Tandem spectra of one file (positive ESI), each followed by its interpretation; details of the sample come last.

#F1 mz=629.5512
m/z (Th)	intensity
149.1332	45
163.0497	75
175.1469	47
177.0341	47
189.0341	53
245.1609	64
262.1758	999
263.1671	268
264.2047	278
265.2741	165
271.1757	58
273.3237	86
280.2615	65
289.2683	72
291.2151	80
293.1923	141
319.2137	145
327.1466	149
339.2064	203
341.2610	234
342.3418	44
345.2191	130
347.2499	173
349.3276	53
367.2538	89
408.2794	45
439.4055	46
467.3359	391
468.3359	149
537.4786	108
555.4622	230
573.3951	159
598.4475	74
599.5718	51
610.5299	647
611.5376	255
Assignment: Tentative composition C41H73O4+. Some main peaks are unassigned, so the spectrum may be mixed. Retention time: 1012 s.

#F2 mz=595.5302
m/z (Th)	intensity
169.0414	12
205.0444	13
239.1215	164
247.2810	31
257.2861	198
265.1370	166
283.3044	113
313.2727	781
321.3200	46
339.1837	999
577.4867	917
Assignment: Tentative composition C37H71O5+. Some main peaks are unassigned, so the spectrum may be mixed. Retention time: 1015 s.

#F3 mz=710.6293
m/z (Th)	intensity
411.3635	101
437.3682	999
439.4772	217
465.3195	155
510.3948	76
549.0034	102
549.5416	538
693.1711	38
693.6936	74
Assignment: Tentative composition C43H84NO6+. Retention time: 1180 s.

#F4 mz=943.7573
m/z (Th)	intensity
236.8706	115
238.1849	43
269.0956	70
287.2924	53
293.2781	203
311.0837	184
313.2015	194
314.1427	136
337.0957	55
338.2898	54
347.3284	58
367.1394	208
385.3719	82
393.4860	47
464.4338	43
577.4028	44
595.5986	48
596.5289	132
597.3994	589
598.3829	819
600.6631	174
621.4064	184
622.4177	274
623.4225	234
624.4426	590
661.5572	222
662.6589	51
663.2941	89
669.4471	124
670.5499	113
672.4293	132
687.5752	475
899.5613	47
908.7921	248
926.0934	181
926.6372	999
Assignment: Tentative composition C61H100NO6+. The selected precursor is its M+1 isotope peak. Retention time: 1224 s.

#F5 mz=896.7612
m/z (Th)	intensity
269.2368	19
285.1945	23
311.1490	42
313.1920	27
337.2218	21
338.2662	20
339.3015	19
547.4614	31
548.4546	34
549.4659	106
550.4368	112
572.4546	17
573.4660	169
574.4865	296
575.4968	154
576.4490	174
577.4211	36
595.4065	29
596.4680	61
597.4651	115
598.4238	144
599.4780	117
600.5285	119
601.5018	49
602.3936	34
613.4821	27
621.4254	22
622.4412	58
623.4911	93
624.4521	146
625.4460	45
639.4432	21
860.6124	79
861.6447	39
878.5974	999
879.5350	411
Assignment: Tentative composition C57H102NO6+. This scan alone may not settle the call. Some main peaks are unassigned, so the spectrum may be mixed. Retention time: 1246 s.

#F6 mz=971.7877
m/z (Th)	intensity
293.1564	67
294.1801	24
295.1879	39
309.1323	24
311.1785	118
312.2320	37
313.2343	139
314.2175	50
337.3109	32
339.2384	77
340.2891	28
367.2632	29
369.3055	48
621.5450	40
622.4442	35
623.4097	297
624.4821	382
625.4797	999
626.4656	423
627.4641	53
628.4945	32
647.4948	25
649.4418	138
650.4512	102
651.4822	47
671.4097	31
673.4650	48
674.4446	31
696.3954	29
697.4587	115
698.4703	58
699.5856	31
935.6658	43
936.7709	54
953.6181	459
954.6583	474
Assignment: Tentative composition C63H104NO6+. The selected precursor is its M+1 isotope peak. Retention time: 1256 s.

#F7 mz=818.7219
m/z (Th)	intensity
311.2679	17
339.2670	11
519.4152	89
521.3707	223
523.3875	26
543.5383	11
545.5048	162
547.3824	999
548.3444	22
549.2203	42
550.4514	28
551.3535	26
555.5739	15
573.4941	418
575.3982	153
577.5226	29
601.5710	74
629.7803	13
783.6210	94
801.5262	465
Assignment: Tentative composition C51H96NO6+. Some main peaks are unassigned, so the spectrum may be mixed. Retention time: 1265 s.

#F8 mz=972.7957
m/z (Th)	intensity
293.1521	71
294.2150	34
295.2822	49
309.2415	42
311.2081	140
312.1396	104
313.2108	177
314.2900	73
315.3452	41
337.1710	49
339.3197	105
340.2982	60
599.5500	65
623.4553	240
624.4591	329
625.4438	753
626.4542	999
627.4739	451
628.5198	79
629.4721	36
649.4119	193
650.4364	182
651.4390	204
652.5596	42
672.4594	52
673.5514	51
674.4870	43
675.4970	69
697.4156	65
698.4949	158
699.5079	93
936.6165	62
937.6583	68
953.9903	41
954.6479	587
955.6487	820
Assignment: Tentative composition C63H106NO6+. This scan alone may not settle the call. Retention time: 1270 s.
Peak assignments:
  293.1521 C20H21O2+
  309.2415 C19H33O3+
  312.1396 C22H18NO+
  340.2982 C24H38N+
  624.4591 C39H62NO5+
  625.4438 C39H61O6+
  627.4739 C43H63O3+
  650.4364 C40H60NO6+
  673.5514 C46H73O3+
  675.4970 C44H67O5+

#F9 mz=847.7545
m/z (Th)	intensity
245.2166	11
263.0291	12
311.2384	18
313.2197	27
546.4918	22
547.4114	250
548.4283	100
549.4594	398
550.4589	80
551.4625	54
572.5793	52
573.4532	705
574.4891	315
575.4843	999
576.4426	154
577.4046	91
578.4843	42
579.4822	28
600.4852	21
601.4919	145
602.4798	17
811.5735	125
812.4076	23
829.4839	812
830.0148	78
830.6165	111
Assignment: Tentative composition C53H100NO6+. The selected precursor is its M+1 isotope peak. Retention time: 1303 s.

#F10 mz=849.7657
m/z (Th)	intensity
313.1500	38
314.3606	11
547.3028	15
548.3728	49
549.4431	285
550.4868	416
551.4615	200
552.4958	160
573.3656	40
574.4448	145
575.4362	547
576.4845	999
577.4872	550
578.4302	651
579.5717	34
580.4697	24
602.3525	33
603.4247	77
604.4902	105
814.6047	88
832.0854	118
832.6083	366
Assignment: Tentative composition C57H101O4+. Retention time: 1337 s.

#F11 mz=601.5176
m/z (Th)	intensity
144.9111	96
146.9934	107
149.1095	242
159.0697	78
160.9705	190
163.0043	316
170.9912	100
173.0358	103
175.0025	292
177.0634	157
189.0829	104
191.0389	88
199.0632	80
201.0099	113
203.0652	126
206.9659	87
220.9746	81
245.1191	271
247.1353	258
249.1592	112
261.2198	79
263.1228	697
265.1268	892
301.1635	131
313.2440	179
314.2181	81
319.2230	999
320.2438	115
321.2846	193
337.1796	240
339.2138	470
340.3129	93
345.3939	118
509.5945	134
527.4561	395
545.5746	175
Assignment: Tentative composition C39H69O4+. Some main peaks are unassigned, so the spectrum may be mixed. Retention time: 1357 s.

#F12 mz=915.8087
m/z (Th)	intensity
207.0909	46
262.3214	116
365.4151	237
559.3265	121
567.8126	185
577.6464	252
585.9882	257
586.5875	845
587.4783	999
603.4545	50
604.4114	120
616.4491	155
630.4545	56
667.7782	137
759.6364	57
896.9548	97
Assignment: Tentative composition C57H107N2O6+. Another ion of the same compound would help confirm this. Retention time: 1383 s.
Peak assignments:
  207.0909 C14H11N2+
  365.4151 C26H53+
  586.5875 C40H76NO+
  587.4783 C36H63N2O4+

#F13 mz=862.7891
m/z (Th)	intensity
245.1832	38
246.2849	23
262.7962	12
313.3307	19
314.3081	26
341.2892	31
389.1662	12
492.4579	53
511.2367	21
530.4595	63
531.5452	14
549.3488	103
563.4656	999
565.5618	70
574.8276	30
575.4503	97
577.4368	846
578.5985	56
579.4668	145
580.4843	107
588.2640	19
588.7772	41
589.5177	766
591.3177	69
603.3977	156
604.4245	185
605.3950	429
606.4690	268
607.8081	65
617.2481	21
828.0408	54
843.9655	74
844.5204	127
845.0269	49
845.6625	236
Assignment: Tentative composition C54H104NO6+. Retention time: 1455 s.

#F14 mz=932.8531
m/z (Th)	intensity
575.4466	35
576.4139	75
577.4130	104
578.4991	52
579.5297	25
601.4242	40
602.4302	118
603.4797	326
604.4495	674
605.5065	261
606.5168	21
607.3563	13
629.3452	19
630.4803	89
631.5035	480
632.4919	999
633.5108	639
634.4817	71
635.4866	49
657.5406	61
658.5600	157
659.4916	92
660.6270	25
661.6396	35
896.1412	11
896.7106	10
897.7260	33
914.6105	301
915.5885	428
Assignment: Tentative composition C59H112NO6+. The selected precursor is its M+2 isotope peak. Retention time: 1505 s.

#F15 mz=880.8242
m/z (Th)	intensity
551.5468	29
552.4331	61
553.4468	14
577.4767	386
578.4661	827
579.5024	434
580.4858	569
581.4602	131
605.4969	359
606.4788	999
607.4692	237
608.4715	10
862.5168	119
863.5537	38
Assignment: Tentative composition C55H108NO6+. The selected precursor is its M+2 isotope peak. Retention time: 1511 s.

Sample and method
Sample origin: Mus musculus
Instrument: LTQ-FT Thermo Scientific
Treatment: fed high-fat diet
Genotype: wild type
Material: hepatocyte lipid droplets
Method: phospholipid positive mode LC-MS, FT-ICR
Data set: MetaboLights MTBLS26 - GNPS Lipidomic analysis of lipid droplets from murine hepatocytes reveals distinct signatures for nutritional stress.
